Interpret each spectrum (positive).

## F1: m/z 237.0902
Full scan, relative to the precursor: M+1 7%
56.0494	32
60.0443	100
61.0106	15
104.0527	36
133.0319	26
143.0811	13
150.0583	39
Tentatively Serylmethionine, CSCCC(NC(=O)C(N)CO)C(=O)O or a related isomer (C8H16N2O4S, [M+H]+). Likely class: Carboxylic acids and derivatives. Retention time: 8.6 min. Energy setting: 50.
Ranked candidates for C8H16N2O4S [M+H]+: Serylmethionine, CSCCC(NC(=O)C(N)CO)C(=O)O 65%; something else 35%
Peak assignments: 150.0583 = C5H12NO2S+ (C3H5NO2 lost); 143.0811 = C6H11N2O2+ (C2H6O2S lost); 133.0319 = C5H9O2S+; 104.0527 = C4H10NS+; 61.0106 = C2H5S+; 60.0443 = C2H6NO+; 56.0494 = C3H6N+

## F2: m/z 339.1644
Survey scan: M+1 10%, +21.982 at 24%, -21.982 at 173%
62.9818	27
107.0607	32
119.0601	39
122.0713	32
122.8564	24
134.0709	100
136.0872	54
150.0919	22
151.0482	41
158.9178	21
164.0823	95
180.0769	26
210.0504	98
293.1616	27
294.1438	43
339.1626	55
Neutral losses: CH3NO to 294.1438. Fragments with one fitting formula: 136.0872 C7H10N3+, 134.0709 C7H8N3+, 122.0713 C6H8N3+, 119.0601 C7H7N2+, 107.0607 C6H7N2+. No formula scored well. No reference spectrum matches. Retention time: 8.6 min. Energy setting: 50.

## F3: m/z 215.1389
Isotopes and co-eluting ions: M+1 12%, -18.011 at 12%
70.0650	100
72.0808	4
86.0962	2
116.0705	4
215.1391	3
[M+H]+ of C10H18N2O3; probably H-Pro-Val-OH, CC(C)C(NC(=O)C1CCCN1)C(=O)O or a near isomer. Likely class: Carboxylic acids and derivatives. Retention time: 8.6 min. Energy setting: 50.
Ranked candidates for C10H18N2O3 [M+H]+: H-Pro-Val-OH, CC(C)C(NC(=O)C1CCCN1)C(=O)O 78%; something else 22%
Peak assignments: 215.1391 = precursor; 116.0705 = C5H10NO2+ (C5H9NO lost); 72.0808 = C4H10N+; 70.0650 = C4H8N+

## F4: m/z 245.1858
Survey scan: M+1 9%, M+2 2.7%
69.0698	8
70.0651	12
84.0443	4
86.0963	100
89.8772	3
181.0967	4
Tentatively H-Leu-Ile-OH, CCC(C)C(NC(=O)C(N)CC(C)C)C(=O)O or a related isomer (C12H24N2O3, [M+H]+). Likely class: Carboxylic acids and derivatives. Retention time: 8.6 min. Energy setting: 50.
Peak assignments: 86.0963 = C5H12N+; 84.0443 = C4H6NO+; 70.0651 = C4H8N+; 69.0698 = C5H9+

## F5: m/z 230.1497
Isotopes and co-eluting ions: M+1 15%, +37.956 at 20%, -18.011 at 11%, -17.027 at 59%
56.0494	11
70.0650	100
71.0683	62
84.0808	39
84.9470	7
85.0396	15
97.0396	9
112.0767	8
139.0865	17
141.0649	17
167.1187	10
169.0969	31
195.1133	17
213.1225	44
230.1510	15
Tentative composition C10H20N3O3+. Retention time: 8.6 min. Energy setting: 50.
Peak assignments: 230.1510 = precursor; 213.1225 = C10H17N2O3+ (NH3 lost); 195.1133 = C10H15N2O2+ (H2O + NH3 lost); 169.0969 = C8H13N2O2+ (C2H7NO lost); 167.1187 = C9H15N2O+ (CH5NO2 lost); 141.0649 = C6H9N2O2+ (C4H11NO lost); 139.0865 = C7H11N2O+ (C3H9NO2 lost); 97.0396 = C4H5N2O+; 85.0396 = C3H5N2O+; 84.0808 = C5H10N+; 70.0650 = C4H8N+; 56.0494 = C3H6N+

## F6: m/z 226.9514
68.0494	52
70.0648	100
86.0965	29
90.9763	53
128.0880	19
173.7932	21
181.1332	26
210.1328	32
Reads as inorganic or metal-containing ion. This scan alone may not settle the call. The spectrum may be mixed. Retention time: 8.6 min. Energy setting: 50.

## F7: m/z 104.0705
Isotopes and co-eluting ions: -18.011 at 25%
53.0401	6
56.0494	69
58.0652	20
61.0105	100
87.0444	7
Likely formula C4H9NO2 ([M+H]+, ion C4H10NO2+). Some main peaks are unassigned, so the spectrum may be mixed. Retention time: 8.6 min. Energy setting: 50.

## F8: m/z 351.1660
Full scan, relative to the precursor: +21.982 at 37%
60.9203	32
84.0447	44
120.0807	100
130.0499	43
Likely formula C16H22N4O5 ([M+H]+, ion C16H23N4O5+). Retention time: 8.6 min. Energy setting: 50.
Ranked candidates for C16H22N4O5 [M+H]+: Phe-Gly-Gln, NC(=O)CCC(NC(=O)CNC(=O)C(N)Cc1ccccc1)C(=O)O 6%; Gly-Phe-Gln, NCC(=O)NC(Cc1ccccc1)C(=O)NC(CCC(N)=O)C(=O)O 5%; COC(=O)C(CC(N)=O)NC(=O)CNC(=O)C(N)Cc1ccccc1 (in silico) 4%; something else 85%
Peak assignments: 130.0499 = C5H8NO3+; 120.0807 = C8H10N+; 84.0447 = C4H6NO+

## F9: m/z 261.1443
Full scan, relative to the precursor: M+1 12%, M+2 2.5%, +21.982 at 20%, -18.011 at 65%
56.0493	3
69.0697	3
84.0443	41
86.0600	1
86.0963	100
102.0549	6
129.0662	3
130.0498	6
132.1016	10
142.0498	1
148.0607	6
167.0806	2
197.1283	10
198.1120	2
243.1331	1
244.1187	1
Tentatively 2-[[(4S)-4-amino-4-carboxybutanoyl]amino]hexanoic acid, CCCCC(NC(=O)CCC(N)C(=O)O)C(=O)O or a related isomer (C11H20N2O5, [M+H]+). Likely class: Carboxylic acids and derivatives. Retention time: 8.7 min. Energy setting: 50.
Ranked candidates for C11H20N2O5 [M+H]+: gamma-Glutamylleucine, CC(C)CC(NC(=O)CCC(N)C(=O)O)C(=O)O 30%; gamma-Glu-Ile, CCC(C)C(NC(=O)CCC(N)C(=O)O)C(=O)O 15%; 2-[[(4S)-4-amino-4-carboxybutanoyl]amino]hexanoic acid, CCCCC(NC(=O)CCC(N)C(=O)O)C(=O)O 8%; something else 47%
Peak assignments: 197.1283 = C10H17N2O2+ (CH2O2 + H2O lost); 148.0607 = C5H10NO4+; 132.1016 = C6H14NO2+; 130.0498 = C5H8NO3+; 102.0549 = C4H8NO2+; 86.0963 = C5H12N+; 84.0443 = C4H6NO+

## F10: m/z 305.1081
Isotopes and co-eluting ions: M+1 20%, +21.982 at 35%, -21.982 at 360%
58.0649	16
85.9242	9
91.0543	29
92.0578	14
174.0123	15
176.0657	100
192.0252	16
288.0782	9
Neutral losses: C5H7NO3 to 176.0657. Fragments with one fitting formula: 91.0543 C7H7+, 58.0649 C3H8N+. Possible markers: 91.0543 (benzyl or tropylium). No formula scored well. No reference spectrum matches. Retention time: 8.7 min. Energy setting: 50.

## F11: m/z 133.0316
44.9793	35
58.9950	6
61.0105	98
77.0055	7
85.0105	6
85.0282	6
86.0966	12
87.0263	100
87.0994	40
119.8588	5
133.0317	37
Neutral losses: CH2O2 to 87.0263. Fragments with one fitting formula: 85.0282 C4H5O2+. No formula scored well. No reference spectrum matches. The spectrum may be mixed. Retention time: 8.7 min. Energy setting: 50.

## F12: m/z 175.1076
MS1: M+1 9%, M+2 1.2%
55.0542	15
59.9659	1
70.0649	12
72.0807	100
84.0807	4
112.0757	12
Tentatively Gly-Val, CC(C)C(NC(=O)CN)C(=O)O or a related isomer (C7H14N2O3, [M+H]+). Likely class: Carboxylic acids and derivatives. Retention time: 8.7 min. Energy setting: 50.
Ranked candidates for C7H14N2O3 [M+H]+: Gly-Val, CC(C)C(NC(=O)CN)C(=O)O 55%; Glycylnorvaline, CCCC(NC(=O)CN)C(=O)O 4%; something else 41%
Peak assignments: 112.0757 = C6H10NO+ (CH5NO2 lost); 72.0807 = C4H10N+; 70.0649 = C4H8N+; 55.0542 = C4H7+

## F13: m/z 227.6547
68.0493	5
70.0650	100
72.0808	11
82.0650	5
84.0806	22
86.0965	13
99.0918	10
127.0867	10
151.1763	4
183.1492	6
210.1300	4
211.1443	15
No formula scored well. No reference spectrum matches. Retention time: 8.7 min. Energy setting: 50.

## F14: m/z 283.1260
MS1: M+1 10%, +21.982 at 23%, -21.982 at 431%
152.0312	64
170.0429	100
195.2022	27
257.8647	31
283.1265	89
Likely formula C11H20N2O5 ([M+Na]+, ion C11H20N2NaO5+). Likely class: Carboxylic acids and derivatives. Retention time: 8.7 min. Energy setting: 50.
Peak assignments: 283.1265 = precursor; 170.0429 = C5H9NNaO4+; 152.0312 = C5H7NNaO3+

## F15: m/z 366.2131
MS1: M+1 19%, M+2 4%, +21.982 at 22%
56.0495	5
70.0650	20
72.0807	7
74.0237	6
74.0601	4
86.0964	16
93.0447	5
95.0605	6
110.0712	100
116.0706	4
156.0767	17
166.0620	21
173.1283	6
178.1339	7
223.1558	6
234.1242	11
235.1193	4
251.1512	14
Tentatively CCC(C)C(NC(=O)C(Cc1cnc[nH]1)NC(=O)C1CCCN1)C(=O)O or a related isomer (C17H27N5O4, [M+H]+). Retention time: 8.7 min. Energy setting: 50.
Ranked candidates for C17H27N5O4 [M+H]+: CC(C)CC(NC(=O)C(Cc1cnc[nH]1)NC(=O)C1CCCN1)C(=O)O 29%; CCC(C)C(NC(=O)C(Cc1cnc[nH]1)NC(=O)C1CCCN1)C(=O)O 14%; something else 57%
Peak assignments: 251.1512 = C14H21NO3+•; 235.1193 = C11H15N4O2+; 234.1242 = C12H16N3O2+; 223.1558 = C11H19N4O+; 178.1339 = C10H16N3+; 173.1283 = C8H17N2O2+; 166.0620 = C9H10O3+•; 156.0767 = C6H10N3O2+; 116.0706 = C5H10NO2+; 110.0712 = C5H8N3+; 95.0605 = C5H7N2+; 93.0447 = C5H5N2+; 86.0964 = C5H12N+; 74.0601 = C3H8NO+; 74.0237 = C2H4NO2+; 72.0807 = C4H10N+; 70.0650 = C4H8N+; 56.0495 = C3H6N+

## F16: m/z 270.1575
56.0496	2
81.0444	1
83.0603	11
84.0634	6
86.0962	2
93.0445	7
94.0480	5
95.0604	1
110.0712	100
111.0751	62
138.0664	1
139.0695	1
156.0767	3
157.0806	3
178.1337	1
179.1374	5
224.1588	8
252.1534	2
Fragments with one fitting formula: 110.0712 C5H8N3+, 93.0445 C5H5N2+, 83.0603 C4H7N2+. Possible markers: 110.0712 (histidine immonium). No formula scored well. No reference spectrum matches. The spectrum may be mixed. Retention time: 8.7 min. Energy setting: 50.

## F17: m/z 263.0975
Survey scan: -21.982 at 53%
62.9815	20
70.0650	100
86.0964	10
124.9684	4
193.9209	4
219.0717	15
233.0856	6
Fragments with one fitting formula: 70.0650 C4H8N+. Possible markers: 70.0650 (proline immonium). No formula scored well. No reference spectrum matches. Retention time: 8.7 min. Energy setting: 50.

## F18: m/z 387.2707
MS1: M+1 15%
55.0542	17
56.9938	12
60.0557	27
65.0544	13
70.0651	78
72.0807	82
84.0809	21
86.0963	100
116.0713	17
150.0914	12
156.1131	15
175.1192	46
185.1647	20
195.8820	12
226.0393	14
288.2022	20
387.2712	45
Tentatively VIR, CCC(C)C(NC(=O)C(N)C(C)C)C(=O)NC(CCCN=C(N)N)C(=O)O or a related isomer (C17H34N6O4, [M+H]+). Likely class: Polypeptides. Retention time: 8.7 min. Energy setting: 50.
Ranked candidates for C17H34N6O4 [M+H]+: VIR, CCC(C)C(NC(=O)C(N)C(C)C)C(=O)NC(CCCN=C(N)N)C(=O)O 18%; valylleucylarginine, CC(C)CC(NC(=O)C(N)C(C)C)C(=O)NC(CCCN=C(N)N)C(=O)O 10%; something else 72%
Peak assignments: 387.2712 = precursor; 288.2022 = C12H26N5O3+ (C5H9NO lost); 185.1647 = C10H21N2O+; 175.1192 = C6H15N4O2+; 156.1131 = C7H14N3O+; 150.0914 = C9H12NO+; 116.0713 = C5H10NO2+; 86.0963 = C5H12N+; 84.0809 = C5H10N+; 72.0807 = C4H10N+; 70.0651 = C4H8N+; 55.0542 = C4H7+

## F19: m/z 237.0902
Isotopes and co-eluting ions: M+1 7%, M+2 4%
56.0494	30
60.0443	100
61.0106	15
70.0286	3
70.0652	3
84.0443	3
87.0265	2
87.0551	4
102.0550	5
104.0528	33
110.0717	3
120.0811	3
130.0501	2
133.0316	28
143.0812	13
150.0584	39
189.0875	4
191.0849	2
Tentatively Serylmethionine, CSCCC(NC(=O)C(N)CO)C(=O)O or a related isomer (C8H16N2O4S, [M+H]+). Likely class: Carboxylic acids and derivatives. Retention time: 8.7 min. Energy setting: 50.
Ranked candidates for C8H16N2O4S [M+H]+: Serylmethionine, CSCCC(NC(=O)C(N)CO)C(=O)O 65%; something else 35%
Peak assignments: 150.0584 = C5H12NO2S+ (C3H5NO2 lost); 143.0812 = C6H11N2O2+ (C2H6O2S lost); 133.0316 = C5H9O2S+; 104.0528 = C4H10NS+; 102.0550 = C4H8NO2+; 61.0106 = C2H5S+; 60.0443 = C2H6NO+; 56.0494 = C3H6N+

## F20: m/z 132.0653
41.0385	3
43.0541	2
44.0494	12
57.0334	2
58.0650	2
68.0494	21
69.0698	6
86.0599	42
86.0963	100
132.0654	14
Ion formula C5H10NO3+; adduct and structure open. Some main peaks are unassigned, so the spectrum may be mixed. The spectrum may be mixed. Retention time: 8.7 min. Energy setting: 50.

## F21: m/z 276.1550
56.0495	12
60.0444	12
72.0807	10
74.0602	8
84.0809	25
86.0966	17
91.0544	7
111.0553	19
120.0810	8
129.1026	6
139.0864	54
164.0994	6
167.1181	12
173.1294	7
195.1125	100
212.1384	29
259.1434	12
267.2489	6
Tentative composition C11H22N3O5+. Likely class: Carboxylic acids and derivatives. The spectrum may be mixed. Retention time: 8.7 min. Energy setting: 50.
Peak assignments: 212.1384 = C10H18N3O2+ (CH2O2 + H2O lost); 195.1125 = C10H15N2O2+ (CH7NO3 lost); 167.1181 = C9H15N2O+; 139.0864 = C7H11N2O+; 129.1026 = C6H13N2O+; 120.0810 = C8H10N+; 111.0553 = C5H7N2O+; 91.0544 = C7H7+; 86.0966 = C5H12N+; 84.0809 = C5H10N+; 74.0602 = C3H8NO+; 72.0807 = C4H10N+; 60.0444 = C2H6NO+; 56.0495 = C3H6N+

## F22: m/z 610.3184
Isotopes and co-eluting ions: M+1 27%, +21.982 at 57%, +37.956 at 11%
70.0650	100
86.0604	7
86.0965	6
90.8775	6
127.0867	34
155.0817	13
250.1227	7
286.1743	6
Tentative composition C27H44N7O9+. Retention time: 8.7 min. Energy setting: 50.
Peak assignments: 250.1227 = C17H16NO+; 155.0817 = C7H11N2O2+; 127.0867 = C6H11N2O+; 86.0965 = C5H12N+; 86.0604 = C4H8NO+; 70.0650 = C4H8N+

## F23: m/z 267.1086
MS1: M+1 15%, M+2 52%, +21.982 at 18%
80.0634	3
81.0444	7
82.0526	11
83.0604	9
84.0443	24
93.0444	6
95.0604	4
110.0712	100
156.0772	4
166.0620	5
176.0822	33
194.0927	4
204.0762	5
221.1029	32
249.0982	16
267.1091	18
Tentatively O=C1CCC(C(=O)NC(Cc2cnc[nH]2)C(=O)O)N1 or a related isomer (C11H14N4O4, [M+H]+). Likely class: Carboxylic acids and derivatives. Retention time: 8.7 min. Energy setting: 50.
Ranked candidates for C11H14N4O4 [M+H]+: O=C1CCC(C(=O)NC(Cc2cnc[nH]2)C(=O)O)N1 37%; something else 63%
Peak assignments: 267.1091 = precursor; 249.0982 = C11H13N4O3+ (H2O lost); 221.1029 = C10H13N4O2+ (CH2O2 lost); 204.0762 = C10H10N3O2+ (CH5NO2 lost); 194.0927 = C9H12N3O2+ (C2H3NO2 lost); 176.0822 = C9H10N3O+ (C2H5NO3 lost); 110.0712 = C5H8N3+; 95.0604 = C5H7N2+; 93.0444 = C5H5N2+; 84.0443 = C4H6NO+; 83.0604 = C4H7N2+; 81.0444 = C4H5N2+

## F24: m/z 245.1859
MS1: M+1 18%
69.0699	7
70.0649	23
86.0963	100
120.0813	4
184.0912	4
Tentatively H-Leu-Ile-OH, CCC(C)C(NC(=O)C(N)CC(C)C)C(=O)O or a related isomer (C12H24N2O3, [M+H]+). Likely class: Carboxylic acids and derivatives. Retention time: 8.7 min. Energy setting: 50.
Peak assignments: 86.0963 = C5H12N+; 70.0649 = C4H8N+; 69.0699 = C5H9+

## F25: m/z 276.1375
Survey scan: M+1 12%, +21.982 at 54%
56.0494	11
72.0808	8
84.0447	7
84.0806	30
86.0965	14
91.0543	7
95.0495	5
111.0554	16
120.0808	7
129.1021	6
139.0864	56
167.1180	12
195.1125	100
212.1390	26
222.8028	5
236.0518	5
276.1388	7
Formula candidates: C11H22N3O3S+ (93% of fragment height). The first would be C11H21N3O3S as [M+H]+. If C11H22N3O3S+: fragment formulas: 212.1390 C10H18N3O2+, 195.1125 C10H15N2O2+, 167.1180 C9H15N2O+, 139.0864 C7H11N2O+, 129.1021 C6H13N2O+, 120.0808 C8H10N+, 111.0554 C5H7N2O+, 95.0495 C6H7O+, 91.0543 C7H7+, 86.0965 C5H12N+, 84.0806 C5H10N+, 84.0447 C4H6NO+, 72.0808 C4H10N+, 56.0494 C3H6N+. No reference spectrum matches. Retention time: 8.7 min. Energy setting: 50.

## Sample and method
Mass spectrometer: Thermo Orbitrap Exploris 240
This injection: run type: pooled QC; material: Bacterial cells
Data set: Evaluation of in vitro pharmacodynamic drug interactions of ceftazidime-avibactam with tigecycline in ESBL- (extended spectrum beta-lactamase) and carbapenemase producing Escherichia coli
